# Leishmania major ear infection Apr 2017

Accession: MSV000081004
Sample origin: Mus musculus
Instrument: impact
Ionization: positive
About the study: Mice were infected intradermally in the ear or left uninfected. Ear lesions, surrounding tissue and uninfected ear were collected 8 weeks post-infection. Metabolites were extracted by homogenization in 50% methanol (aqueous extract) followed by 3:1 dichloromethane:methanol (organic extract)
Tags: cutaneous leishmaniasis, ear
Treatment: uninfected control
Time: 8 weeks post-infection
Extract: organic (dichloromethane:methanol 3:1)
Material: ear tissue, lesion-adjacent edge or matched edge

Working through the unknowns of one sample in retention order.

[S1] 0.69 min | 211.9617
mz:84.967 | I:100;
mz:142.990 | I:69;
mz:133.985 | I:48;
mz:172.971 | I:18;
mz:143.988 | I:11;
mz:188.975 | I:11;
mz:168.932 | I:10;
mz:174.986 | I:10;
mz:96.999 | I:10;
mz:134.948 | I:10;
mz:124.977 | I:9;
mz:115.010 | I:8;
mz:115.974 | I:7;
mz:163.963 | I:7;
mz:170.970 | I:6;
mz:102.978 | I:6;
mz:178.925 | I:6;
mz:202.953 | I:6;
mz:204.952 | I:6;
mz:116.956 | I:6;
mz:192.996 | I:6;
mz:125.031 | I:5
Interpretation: Likely inorganic or metal-containing ion. Confidence 0.80.

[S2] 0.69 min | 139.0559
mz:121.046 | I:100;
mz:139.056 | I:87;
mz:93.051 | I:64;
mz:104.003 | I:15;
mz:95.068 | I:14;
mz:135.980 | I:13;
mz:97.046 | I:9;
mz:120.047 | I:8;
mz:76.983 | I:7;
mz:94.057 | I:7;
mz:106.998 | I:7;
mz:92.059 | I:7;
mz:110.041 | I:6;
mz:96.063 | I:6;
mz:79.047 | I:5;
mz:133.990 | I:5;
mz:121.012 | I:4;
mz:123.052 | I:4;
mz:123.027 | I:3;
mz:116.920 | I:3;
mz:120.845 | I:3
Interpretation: Precursor loses H2O to 121.046, CH2O2 to 93.051. No confident formula. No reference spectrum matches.

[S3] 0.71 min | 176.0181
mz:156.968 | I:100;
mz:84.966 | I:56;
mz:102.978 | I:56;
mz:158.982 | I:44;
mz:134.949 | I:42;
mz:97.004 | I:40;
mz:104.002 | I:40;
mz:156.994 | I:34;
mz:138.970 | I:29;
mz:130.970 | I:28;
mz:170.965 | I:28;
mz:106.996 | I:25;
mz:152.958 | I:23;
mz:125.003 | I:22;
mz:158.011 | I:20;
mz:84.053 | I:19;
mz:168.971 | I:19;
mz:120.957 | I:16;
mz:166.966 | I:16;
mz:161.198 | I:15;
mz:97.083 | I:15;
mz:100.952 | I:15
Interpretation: No confident formula. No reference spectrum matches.

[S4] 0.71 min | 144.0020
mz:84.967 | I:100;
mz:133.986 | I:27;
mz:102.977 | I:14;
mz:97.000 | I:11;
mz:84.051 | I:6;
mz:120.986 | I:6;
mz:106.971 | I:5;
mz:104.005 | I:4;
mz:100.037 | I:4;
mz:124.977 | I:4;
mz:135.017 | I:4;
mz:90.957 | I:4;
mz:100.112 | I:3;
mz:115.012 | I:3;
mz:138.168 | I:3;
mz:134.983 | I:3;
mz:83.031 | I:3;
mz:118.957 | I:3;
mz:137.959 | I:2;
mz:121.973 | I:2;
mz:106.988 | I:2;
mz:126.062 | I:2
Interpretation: Likely inorganic or metal-containing ion. Confidence 0.80.

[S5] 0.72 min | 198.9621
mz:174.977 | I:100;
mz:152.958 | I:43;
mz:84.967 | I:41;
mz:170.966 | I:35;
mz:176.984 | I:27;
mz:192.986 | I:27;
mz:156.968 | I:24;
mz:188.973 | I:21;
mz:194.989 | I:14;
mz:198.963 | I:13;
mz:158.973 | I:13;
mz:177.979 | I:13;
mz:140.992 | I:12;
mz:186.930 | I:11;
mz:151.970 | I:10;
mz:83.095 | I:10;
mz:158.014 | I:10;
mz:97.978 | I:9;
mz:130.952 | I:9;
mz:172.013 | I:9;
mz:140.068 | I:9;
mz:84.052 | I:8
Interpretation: Precursor loses CH2O2 to 152.958. No confident formula. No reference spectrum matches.

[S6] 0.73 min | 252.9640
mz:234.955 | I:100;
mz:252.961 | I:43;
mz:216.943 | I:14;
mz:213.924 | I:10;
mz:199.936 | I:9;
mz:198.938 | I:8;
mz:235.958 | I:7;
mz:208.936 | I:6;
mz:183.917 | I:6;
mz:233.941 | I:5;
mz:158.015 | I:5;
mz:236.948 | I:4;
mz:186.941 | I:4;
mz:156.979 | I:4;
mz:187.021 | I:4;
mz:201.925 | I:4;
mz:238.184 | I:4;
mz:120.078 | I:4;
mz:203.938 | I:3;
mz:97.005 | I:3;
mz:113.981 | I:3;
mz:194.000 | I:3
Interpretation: Likely inorganic or metal-containing ion. Confidence 0.80.

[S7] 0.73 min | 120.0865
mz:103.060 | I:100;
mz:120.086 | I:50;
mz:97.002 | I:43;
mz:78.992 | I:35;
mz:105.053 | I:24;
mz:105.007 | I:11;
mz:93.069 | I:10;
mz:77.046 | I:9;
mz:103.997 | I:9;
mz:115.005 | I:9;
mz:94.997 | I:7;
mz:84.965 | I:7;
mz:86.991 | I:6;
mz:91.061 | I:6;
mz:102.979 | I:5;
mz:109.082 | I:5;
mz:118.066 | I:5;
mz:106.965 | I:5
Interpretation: Precursor loses NH3 to 103.060. No confident formula. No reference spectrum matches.

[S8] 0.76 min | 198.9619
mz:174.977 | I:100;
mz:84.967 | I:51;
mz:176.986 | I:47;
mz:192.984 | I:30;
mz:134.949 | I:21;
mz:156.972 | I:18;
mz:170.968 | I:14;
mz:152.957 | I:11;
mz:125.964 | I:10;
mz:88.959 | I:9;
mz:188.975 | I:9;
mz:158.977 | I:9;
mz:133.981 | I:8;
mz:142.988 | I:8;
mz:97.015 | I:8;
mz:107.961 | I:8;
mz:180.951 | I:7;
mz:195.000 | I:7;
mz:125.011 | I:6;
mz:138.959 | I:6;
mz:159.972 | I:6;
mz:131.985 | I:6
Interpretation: Precursor loses CO to 170.968, CH2O2 to 152.957. No confident formula. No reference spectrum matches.
